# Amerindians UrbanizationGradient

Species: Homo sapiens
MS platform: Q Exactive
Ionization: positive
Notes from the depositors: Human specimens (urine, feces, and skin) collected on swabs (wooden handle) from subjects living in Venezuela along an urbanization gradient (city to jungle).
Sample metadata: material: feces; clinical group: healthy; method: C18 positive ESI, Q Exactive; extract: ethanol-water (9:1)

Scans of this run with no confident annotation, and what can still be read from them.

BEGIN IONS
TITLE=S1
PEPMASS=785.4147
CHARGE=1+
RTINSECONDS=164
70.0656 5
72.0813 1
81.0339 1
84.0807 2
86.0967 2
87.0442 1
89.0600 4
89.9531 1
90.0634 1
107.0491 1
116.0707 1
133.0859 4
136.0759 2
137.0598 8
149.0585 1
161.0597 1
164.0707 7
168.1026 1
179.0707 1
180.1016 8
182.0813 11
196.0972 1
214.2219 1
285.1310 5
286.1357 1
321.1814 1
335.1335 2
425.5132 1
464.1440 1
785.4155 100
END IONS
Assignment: Fragments with one fitting formula: 116.0707 C5H10NO2+, 89.0600 C4H9O2+, 87.0442 C4H7O2+, 86.0967 C5H12N+, 84.0807 C5H10N+, 81.0339 C5H5O+, 72.0813 C4H10N+, 70.0656 C4H8N+. Commonly read as 89.0600 (polyethylene glycol unit), 86.0967 (leucine or isoleucine immonium), 70.0656 (proline immonium), though other structures fit. Formula: undetermined. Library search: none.

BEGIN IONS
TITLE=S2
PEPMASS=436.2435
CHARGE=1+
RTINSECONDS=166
70.0655 16 C4H8N+
80.0498 18 C5H6N+
81.0338 14 C5H5O+
82.0653 21 C5H8N+
83.0858 12 C6H11+
87.0441 11 C4H7O2+
88.0394 8 C3H6NO2+
89.0598 29
98.0601 16 C5H8NO+
116.0707 9 C5H10NO2+
122.0965 15 C8H12N+
126.0550 92 C6H8NO2+
126.0914 24 C7H12NO+
133.0861 13
134.0449 53 C4H8NO4+
137.0601 15 C8H9O2+
166.0863 53 C9H12NO2+
168.1021 32 C9H14NO2+
176.1066 10 C11H14NO+
180.1020 40 C10H14NO2+
194.1176 79 C11H16NO2+
206.1179 27 C12H16NO2+
220.1336 64 C13H18NO2+
239.1793 31 C18H23+
246.1122 9 C14H16NO3+
249.1598 15 C14H21N2O2+
257.1886 11
275.1386 8 C15H19N2O3+
292.1177 10 C15H18NO5+
293.1496 59 C15H21N2O4+
293.1859 37 C16H25N2O3+
311.1599 23 C15H23N2O5+
319.2023 11 C18H27N2O3+
345.2177 26 C20H29N2O3+ (loss of C2H5NO3)
418.2339 55 C22H32N3O5+ (loss of H2O)
436.2447 100 precursor
END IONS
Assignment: Ion formula probably C22H34N3O6+. (p = 0.53)

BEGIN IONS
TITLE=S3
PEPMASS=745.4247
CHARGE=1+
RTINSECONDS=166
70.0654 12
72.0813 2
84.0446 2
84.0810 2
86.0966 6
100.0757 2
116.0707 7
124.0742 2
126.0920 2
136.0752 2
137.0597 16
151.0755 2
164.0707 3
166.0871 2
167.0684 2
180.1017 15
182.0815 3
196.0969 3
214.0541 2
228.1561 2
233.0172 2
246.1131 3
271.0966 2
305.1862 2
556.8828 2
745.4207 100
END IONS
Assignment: Fragments with one fitting formula: 126.0920 C7H12NO+, 116.0707 C5H10NO2+, 86.0966 C5H12N+, 84.0810 C5H10N+, 84.0446 C4H6NO+, 72.0813 C4H10N+, 70.0654 C4H8N+. Commonly read as 86.0966 (leucine or isoleucine immonium), 84.0446 (glutamate or glutamine fragment), 70.0654 (proline immonium), though other structures fit. Formula: undetermined. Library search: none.

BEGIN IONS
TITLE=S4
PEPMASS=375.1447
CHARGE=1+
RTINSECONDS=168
55.0184 9 C3H3O+
105.0700 4 C8H9+
119.0492 10 C8H7O+
133.0648 8 C9H9O+
137.0598 10 C8H9O2+
147.0441 44 C9H7O2+
161.0598 29 C10H9O2+
177.0547 4 C10H9O3+
179.0703 100 C10H11O3+
180.0738 4
203.0702 5 C12H11O3+
END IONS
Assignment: Ion C20H23O7+, likely [M+H]+ of C20H22O7; structure open. (p = 0.76).
Ranked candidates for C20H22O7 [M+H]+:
  Erythro-Guaiacylglycerol-beta-coniferyl aldehyde ether, COc1cc(C(O)C(CO)Oc2ccc(C=CC=O)cc2OC)ccc1O: 0.21
  COc1cc(C(O)C(O)COc2ccc(C=CC=O)cc2OC)ccc1O: 0.12
  not listed: 0.67

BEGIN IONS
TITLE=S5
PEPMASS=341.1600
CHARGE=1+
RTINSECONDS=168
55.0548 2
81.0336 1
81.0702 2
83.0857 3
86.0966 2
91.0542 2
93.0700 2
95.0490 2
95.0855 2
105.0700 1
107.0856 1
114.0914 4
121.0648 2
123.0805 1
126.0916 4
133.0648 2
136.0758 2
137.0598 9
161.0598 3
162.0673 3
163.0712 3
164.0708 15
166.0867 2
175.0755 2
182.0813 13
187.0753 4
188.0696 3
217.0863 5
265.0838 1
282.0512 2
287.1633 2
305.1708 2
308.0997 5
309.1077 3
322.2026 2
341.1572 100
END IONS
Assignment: Fragments with one fitting formula: 107.0856 C8H11+, 105.0700 C8H9+, 95.0855 C7H11+, 93.0700 C7H9+, 91.0542 C7H7+, 86.0966 C5H12N+, 83.0857 C6H11+, 81.0702 C6H9+, 55.0548 C4H7+. Commonly read as 86.0966 (leucine or isoleucine immonium), though other structures fit. Tentative formulas, best first: C18H21N4O3+ (79% of fragment height). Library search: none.

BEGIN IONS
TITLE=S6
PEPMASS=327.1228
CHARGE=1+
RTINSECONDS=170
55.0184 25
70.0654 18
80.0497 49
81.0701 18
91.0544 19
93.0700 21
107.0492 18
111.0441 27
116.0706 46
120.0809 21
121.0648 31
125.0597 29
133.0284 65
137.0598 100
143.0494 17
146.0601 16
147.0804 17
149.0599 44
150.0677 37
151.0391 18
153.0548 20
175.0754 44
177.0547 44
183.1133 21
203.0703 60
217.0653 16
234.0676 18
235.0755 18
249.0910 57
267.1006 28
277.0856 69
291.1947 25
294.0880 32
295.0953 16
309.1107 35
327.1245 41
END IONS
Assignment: Precursor loses C2H4O2 to 267.1006. Fragments with one fitting formula: 120.0809 C8H10N+, 116.0706 C5H10NO2+, 93.0700 C7H9+, 91.0544 C7H7+, 81.0701 C6H9+, 80.0497 C5H6N+, 70.0654 C4H8N+, 55.0184 C3H3O+. Commonly read as 120.0809 (phenylalanine immonium), 91.0544 (benzyl or tropylium), 70.0654 (proline immonium), though other structures fit. Formula: undetermined. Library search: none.

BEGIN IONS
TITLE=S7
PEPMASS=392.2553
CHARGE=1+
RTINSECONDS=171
84.0810 36 C5H10N+
86.0965 6 C5H12N+
100.0758 17 C5H10NO+
122.0965 31 C8H12N+
126.0914 7 C7H12NO+
149.0235 10 C8H5O3+
166.0865 55 C9H12NO2+
180.1019 5 C10H14NO2+
189.1387 11 C12H17N2+
231.1496 8 C14H19N2O+
232.1333 6 C14H18NO2+
249.1599 41 C14H21N2O2+
250.1424 7 C14H20NO3+
267.1701 12 C14H23N2O3+
314.2225 5 C19H28N3O+ (loss of C2H6O3)
357.2173 8 C21H29N2O3+ (loss of H2O + NH3)
374.2443 100 C21H32N3O3+ (loss of H2O)
375.2498 9
392.2554 25 precursor
END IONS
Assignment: Ion formula probably C21H34N3O4+. A better scan would help confirm this. (p = 0.80).
Ranked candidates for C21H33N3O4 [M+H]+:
  Leu-Leu-Phe, CC(C)CC(N)C(=O)NC(CC(C)C)C(=O)NC(Cc1ccccc1)C(=O)O: 0.13
  Leu-Phe-Leu, CC(C)CC(N)C(=O)NC(Cc1ccccc1)C(=O)NC(CC(C)C)C(=O)O: 0.07
  Leu-Ile-Phe, CCC(C)C(NC(=O)C(N)CC(C)C)C(=O)NC(Cc1ccccc1)C(=O)O: 0.06
  Ile-Leu-Phe, CCC(C)C(N)C(=O)NC(CC(C)C)C(=O)NC(Cc1ccccc1)C(=O)O: 0.04
  not listed: 0.70

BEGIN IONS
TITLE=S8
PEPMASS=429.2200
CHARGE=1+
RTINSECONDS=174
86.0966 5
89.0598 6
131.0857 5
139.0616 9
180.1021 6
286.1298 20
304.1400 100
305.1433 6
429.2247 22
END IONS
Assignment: Fragments with one fitting formula: 131.0857 C10H11+, 89.0598 C4H9O2+, 86.0966 C5H12N+. Formula: undetermined. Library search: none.
